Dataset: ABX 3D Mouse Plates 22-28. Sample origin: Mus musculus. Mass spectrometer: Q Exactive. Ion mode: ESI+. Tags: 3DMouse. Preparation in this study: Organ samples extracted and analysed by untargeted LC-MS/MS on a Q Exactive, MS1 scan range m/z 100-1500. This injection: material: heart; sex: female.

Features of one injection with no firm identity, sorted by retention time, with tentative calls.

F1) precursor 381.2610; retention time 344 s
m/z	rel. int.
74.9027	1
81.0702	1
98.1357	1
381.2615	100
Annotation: Best ion formula, uncertain: C20H38NaO5+. This ion alone may not settle the call.

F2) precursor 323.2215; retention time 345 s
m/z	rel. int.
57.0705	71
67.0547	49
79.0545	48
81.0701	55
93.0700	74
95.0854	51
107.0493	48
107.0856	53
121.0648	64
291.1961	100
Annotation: Mass differences fit CH4O to 291.1961. Tentatively the lipid FA 18:4;O2 methyl ester (C19H30O4, [M+H]+).

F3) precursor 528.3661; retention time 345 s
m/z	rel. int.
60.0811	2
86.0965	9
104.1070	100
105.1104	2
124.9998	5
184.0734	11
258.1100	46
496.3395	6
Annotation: By mass alone: 104.1070 C5H14NO+, 86.0965 C5H12N+. Tentative formulas, best first: C25H55NO8P+ 0.43.

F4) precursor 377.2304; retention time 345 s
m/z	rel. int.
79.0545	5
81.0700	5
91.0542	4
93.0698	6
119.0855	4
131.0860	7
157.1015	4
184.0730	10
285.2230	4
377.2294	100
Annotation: By mass alone: 131.0860 C10H11+, 119.0855 C9H11+, 93.0698 C7H9+, 81.0700 C6H9+, 79.0545 C6H7+.

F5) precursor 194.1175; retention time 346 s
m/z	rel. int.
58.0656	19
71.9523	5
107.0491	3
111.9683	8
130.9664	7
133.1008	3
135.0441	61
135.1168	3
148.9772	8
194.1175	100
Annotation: Mass differences fit C3H9N to 135.0441. Tentatively (4-carboxyphenyl)methyl-trimethylazanium, C[N+](C)(C)Cc1ccc(C(=O)O)cc1 (C11H16NO2, [M]+).
Ranked candidates for C11H16NO2 [M]+: (4-carboxyphenyl)methyl-trimethylazanium, C[N+](C)(C)Cc1ccc(C(=O)O)cc1: 51%; other: 49%

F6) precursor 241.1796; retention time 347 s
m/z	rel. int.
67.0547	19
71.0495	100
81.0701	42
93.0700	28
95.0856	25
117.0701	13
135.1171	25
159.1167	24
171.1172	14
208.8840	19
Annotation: Ion C14H25O3+, likely [M+H]+ of C14H24O3; structure open.
Ranked candidates for C14H24O3 [M+H]+: methyl 12-methoxydodeca-9,11-dienoate, COC=CC=CCCCCCCCC(=O)OC: 20%; other: 80%

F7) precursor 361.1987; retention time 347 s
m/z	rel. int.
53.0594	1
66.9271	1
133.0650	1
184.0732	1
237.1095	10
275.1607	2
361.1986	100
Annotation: Best ion formula, uncertain: C19H30NaO5+.

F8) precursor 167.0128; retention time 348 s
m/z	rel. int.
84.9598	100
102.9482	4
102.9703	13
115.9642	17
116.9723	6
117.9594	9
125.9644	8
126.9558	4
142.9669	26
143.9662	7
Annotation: Likely inorganic or metal-containing ion.
